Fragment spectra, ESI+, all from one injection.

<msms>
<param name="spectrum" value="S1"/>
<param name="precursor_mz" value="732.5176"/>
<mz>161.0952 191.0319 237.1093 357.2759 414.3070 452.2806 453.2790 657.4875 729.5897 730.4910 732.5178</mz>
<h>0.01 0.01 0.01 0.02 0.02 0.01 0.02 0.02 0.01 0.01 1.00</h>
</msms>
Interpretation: Ion formula probably C39H75NO9P+. This scan alone may not settle the call. Eluted at 518 s.

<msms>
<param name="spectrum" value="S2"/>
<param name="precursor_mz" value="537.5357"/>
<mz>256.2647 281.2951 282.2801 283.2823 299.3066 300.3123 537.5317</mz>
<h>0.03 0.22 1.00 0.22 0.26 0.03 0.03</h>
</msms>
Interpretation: [M+H]+ of C34H68N2O2; a weak lead is N-[2-(hexadecanoylamino)ethyl]hexadecanamide, CCCCCCCCCCCCCCCC(=O)NCCNC(=O)CCCCCCCCCCCCCCC or something close to it. Likely class: Fatty Acyls. Estimated probability 0.67. Eluted at 519 s.
Chance of each structure for C34H68N2O2 [M+H]+: N-[2-(hexadecanoylamino)ethyl]hexadecanamide, CCCCCCCCCCCCCCCC(=O)NCCNC(=O)CCCCCCCCCCCCCCC (67%) | none of these (33%)
Fragment ions: 537.5317: C34H69N2O2+ (precursor) | 299.3066: C18H39N2O+ | 282.2801: C18H36NO+ | 281.2951: C18H37N2+

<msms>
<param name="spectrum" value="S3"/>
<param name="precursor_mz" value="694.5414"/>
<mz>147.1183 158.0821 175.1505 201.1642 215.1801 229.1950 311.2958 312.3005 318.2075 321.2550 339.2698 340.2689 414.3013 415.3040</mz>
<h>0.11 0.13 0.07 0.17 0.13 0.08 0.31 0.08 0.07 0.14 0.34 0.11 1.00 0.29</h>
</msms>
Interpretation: [M+H-H2O]+ of C44H73NO6; a weak lead is CCCCCC=CCC=CCCCCCCCC(=O)OC1CCC2(C)C(CCC3C2CC(O)C2(C)C(C(C)CCC(=O)NCC(=O)O)CCC32)C1 or something close to it. Estimated probability 0.57. Eluted at 521 s.
Chance of each structure for C44H73NO6 [M+H-H2O]+: CCCCCC=CCC=CCCCCCCCC(=O)OC1CCC2(C)C(CCC3C2CC(O)C2(C)C(C(C)CCC(=O)NCC(=O)O)CCC32)C1 (57%) | none of these (43%)
Fragment ions: 414.3013: C26H40NO3+ | 339.2698: C24H35O+ | 318.2075: C19H28NO3+ | 311.2958: C20H39O2+ | 229.1950: C17H25+ | 215.1801: C16H23+ | 201.1642: C15H21+ | 158.0821: C7H12NO3+

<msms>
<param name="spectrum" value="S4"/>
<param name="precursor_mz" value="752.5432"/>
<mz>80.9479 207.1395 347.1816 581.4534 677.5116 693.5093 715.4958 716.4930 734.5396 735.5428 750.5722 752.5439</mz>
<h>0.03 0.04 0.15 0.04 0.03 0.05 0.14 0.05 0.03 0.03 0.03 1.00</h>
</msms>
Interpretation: The ion is C44H75NNaO7+. This ion alone may not settle the call. Eluted at 524 s.

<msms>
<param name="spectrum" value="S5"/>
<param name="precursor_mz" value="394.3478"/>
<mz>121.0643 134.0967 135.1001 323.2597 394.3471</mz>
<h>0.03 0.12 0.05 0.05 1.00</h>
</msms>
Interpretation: [M+H]+ of C28H43N; best candidate, uncertain: DODPA, CC(C)(C)CC(C)(C)c1ccc(Nc2ccc(C(C)(C)CC(C)(C)C)cc2)cc1. Eluted at 524 s.

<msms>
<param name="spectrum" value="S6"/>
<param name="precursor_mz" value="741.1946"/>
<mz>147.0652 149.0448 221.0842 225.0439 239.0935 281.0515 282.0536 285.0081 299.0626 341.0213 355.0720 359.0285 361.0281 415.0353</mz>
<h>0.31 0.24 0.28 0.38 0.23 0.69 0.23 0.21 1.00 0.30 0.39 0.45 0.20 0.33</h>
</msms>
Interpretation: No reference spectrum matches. No confident formula. By mass alone: 149.0448 C5H9O5+, 147.0652 C6H11O4+. Eluted at 528 s.

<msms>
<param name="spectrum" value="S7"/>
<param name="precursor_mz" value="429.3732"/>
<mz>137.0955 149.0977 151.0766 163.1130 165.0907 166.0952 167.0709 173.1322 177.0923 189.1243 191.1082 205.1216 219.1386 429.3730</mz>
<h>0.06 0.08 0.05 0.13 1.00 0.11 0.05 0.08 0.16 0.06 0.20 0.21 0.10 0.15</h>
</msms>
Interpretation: The ion is C29H49O2+. Likely class: Prenol lipids. This scan alone may not settle the call. Estimated probability 0.94. Eluted at 528 s.
Chance of each structure for C29H48O2 [M+H]+: C=C(C)CCCC(C)CCCC(C)CCCC1(C)CCc2c(C)c(O)c(C)c(C)c2O1 (30%) | C=C(C)C(CCC(C)CCCC(C)C)CCC1(C)CCc2c(C)c(O)c(C)c(C)c2O1 (3%) | none of these (67%)
Fragment ions: 429.3730: C29H49O2+ (precursor) | 219.1386: C14H19O2+ | 205.1216: C13H17O2+ | 173.1322: C13H17+ | 165.0907: C10H13O2+ | 137.0955: C9H13O+

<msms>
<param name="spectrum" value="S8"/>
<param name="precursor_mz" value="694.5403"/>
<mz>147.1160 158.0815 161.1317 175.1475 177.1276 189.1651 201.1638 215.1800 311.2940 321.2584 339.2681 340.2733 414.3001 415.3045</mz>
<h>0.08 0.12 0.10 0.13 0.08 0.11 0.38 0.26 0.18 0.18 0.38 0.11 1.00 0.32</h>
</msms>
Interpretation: [M+H-H2O]+ of C44H73NO6; a weak lead is CCCCCC=CCC=CCCCCCCCC(=O)OC1CCC2(C)C(CCC3C2CC(O)C2(C)C(C(C)CCC(=O)NCC(=O)O)CCC32)C1 or something close to it. Estimated probability 0.57. Eluted at 532 s.
Chance of each structure for C44H73NO6 [M+H-H2O]+: CCCCCC=CCC=CCCCCCCCC(=O)OC1CCC2(C)C(CCC3C2CC(O)C2(C)C(C(C)CCC(=O)NCC(=O)O)CCC32)C1 (57%) | none of these (43%)
Fragment ions: 414.3001: C26H40NO3+ | 339.2681: C24H35O+ | 321.2584: C24H33+ | 311.2940: C20H39O2+ | 215.1800: C16H23+ | 201.1638: C15H21+ | 177.1276: C12H17O+ | 175.1475: C13H19+ | 158.0815: C7H12NO3+
